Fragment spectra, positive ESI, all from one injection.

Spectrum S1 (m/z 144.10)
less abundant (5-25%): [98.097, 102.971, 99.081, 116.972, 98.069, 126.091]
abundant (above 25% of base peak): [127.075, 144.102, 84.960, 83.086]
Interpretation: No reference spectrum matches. No formula scored well. Small ions: 127.075 C7H11O2+, 126.091 C7H12NO+. RT = 156 s

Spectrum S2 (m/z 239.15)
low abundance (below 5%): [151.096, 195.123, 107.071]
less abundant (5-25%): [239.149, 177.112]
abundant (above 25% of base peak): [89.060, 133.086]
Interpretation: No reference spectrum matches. No formula scored well. Small ions: 89.060 C4H9O2+. RT = 150 s

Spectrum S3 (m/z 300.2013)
low abundance (below 5%): [195.122, 239.149]
less abundant (5-25%): [177.112]
abundant (above 25% of base peak): [283.175, 89.060, 133.086]
Interpretation: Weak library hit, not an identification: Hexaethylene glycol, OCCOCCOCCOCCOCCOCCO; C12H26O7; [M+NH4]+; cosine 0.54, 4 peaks. No formula scored well. Small ions: 89.060 C4H9O2+. RT = 158 s

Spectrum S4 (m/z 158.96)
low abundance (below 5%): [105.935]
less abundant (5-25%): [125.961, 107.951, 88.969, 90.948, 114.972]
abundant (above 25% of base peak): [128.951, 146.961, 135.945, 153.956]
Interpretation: Reads as inorganic or metal-containing ion. RT = 144 s

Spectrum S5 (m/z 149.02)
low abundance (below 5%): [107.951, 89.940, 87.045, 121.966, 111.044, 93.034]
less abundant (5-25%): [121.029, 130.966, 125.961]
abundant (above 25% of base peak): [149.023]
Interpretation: Reads as inorganic or metal-containing ion. RT = 150 s

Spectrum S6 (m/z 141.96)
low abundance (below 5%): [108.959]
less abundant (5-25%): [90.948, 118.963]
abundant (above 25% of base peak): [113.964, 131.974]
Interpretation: Reads as inorganic or metal-containing ion. RT = 151 s

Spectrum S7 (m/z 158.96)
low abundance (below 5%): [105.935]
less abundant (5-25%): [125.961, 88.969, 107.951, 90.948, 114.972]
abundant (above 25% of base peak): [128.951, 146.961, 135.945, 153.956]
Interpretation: Reads as inorganic or metal-containing ion. RT = 156 s

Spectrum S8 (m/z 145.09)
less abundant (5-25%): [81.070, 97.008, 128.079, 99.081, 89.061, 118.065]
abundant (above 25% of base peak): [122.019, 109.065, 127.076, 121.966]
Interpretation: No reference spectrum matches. No formula scored well. Small ions: 118.065 C8H8N+. RT = 149 s

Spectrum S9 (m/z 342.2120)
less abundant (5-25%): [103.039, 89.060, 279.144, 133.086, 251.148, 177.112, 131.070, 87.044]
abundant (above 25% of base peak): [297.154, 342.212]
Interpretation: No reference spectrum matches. No formula scored well. Small ions: 131.070 C6H11O3+, 103.039 C4H7O3+, 89.060 C4H9O2+, 87.044 C4H7O2+. RT = 154 s

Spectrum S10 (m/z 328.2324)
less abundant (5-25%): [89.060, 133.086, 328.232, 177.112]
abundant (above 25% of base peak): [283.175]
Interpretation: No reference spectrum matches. No formula scored well. Small ions: 89.060 C4H9O2+. RT = 152 s

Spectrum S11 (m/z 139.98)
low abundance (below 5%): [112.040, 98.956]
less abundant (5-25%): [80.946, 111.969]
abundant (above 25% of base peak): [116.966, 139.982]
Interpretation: Reads as inorganic or metal-containing ion. RT = 149 s

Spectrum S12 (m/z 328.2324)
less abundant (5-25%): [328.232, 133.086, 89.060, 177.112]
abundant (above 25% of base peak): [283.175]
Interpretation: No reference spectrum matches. No formula scored well. Small ions: 89.060 C4H9O2+. RT = 146 s

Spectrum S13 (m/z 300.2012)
low abundance (below 5%): [239.149, 195.123]
less abundant (5-25%): [177.112]
abundant (above 25% of base peak): [283.175, 89.060, 133.086]
Interpretation: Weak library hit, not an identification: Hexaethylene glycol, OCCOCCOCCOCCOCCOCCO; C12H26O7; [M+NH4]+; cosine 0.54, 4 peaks. No formula scored well. Small ions: 89.060 C4H9O2+. RT = 152 s

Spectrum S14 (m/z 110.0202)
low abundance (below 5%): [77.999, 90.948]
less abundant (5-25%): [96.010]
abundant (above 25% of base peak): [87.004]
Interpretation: Reads as magnesium adduct ion (MgC2H4N3O+). RT = 146 s

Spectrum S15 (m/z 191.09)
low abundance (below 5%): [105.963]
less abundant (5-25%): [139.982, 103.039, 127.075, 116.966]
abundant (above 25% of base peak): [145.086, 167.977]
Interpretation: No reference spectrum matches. No formula scored well. Small ions: 145.086 C7H13O3+, 127.075 C7H11O2+, 103.039 C4H7O3+. RT = 144 s

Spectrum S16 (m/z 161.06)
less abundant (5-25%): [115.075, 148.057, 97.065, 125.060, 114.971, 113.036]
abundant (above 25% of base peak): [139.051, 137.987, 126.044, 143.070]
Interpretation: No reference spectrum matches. No formula scored well. Small ions: 97.065 C6H9O+. RT = 157 s

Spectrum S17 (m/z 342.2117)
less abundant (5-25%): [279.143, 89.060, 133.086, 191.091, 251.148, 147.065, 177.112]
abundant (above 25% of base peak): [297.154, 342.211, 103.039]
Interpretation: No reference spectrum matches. No formula scored well. Small ions: 103.039 C4H7O3+, 89.060 C4H9O2+. RT = 149 s

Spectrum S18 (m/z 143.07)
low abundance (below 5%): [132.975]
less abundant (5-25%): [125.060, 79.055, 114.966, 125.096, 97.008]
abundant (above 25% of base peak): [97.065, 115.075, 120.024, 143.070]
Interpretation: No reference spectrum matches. No formula scored well. Small ions: 125.060 C7H9O2+, 115.075 C6H11O2+, 97.065 C6H9O+, 79.055 C6H7+. RT = 156 s

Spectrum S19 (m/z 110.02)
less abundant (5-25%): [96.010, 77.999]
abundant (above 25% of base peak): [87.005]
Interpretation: Reads as magnesium adduct ion (MgC2H4N3O+). RT = 152 s

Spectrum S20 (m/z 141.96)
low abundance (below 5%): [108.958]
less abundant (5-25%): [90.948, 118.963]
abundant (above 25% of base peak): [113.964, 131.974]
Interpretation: Reads as inorganic or metal-containing ion. RT = 143 s

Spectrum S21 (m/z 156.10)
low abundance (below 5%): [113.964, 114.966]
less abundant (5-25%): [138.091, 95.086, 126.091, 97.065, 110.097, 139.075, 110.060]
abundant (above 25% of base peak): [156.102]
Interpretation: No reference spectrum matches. No formula scored well. Small ions: 138.091 C8H12NO+, 126.091 C7H12NO+, 110.060 C6H8NO+. RT = 154 s

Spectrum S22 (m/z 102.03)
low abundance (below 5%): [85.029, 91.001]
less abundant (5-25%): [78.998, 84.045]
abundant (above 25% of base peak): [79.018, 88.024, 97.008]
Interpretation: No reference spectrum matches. No formula scored well. RT = 155 s

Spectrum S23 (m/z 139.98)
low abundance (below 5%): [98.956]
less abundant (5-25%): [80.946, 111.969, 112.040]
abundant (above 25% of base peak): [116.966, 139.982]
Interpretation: Reads as inorganic or metal-containing ion. RT = 143 s

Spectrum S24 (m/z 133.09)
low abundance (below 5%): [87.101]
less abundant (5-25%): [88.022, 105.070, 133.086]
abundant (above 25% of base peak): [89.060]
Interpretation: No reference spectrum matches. No formula scored well. Small ions: 105.070 C8H9+. RT = 150 s

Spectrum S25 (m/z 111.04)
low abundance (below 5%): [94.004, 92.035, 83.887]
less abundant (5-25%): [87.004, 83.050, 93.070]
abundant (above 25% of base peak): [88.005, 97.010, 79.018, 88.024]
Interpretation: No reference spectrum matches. No formula scored well. RT = 148 s

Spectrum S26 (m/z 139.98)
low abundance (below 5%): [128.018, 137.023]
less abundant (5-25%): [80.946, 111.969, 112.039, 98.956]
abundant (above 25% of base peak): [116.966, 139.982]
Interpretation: Reads as inorganic or metal-containing ion. RT = 155 s

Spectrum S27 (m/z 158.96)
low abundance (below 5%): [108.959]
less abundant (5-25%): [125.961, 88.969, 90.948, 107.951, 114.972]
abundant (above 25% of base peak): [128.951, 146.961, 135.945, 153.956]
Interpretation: Reads as inorganic or metal-containing ion. RT = 150 s

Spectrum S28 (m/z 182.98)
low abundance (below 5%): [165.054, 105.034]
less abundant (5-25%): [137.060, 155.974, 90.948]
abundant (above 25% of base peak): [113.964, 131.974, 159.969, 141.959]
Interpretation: Reads as inorganic or metal-containing ion. RT = 144 s

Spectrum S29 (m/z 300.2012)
low abundance (below 5%): [195.123, 239.149]
less abundant (5-25%): [177.112]
abundant (above 25% of base peak): [283.175, 89.060, 133.086]
Interpretation: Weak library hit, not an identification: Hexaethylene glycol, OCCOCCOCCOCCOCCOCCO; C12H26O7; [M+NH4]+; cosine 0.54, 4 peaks. No formula scored well. Small ions: 89.060 C4H9O2+. RT = 146 s

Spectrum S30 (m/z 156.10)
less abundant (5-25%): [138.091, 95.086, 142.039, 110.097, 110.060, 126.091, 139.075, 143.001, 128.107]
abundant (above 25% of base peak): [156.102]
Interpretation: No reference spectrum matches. No formula scored well. Small ions: 138.091 C8H12NO+, 126.091 C7H12NO+, 110.060 C6H8NO+. RT = 147 s

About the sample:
Sample origin: Homo sapiens
Acquired on: Q Exactive
Method: Q Exactive
Material: feces
Dataset: AMG SeedGrant
MassIVE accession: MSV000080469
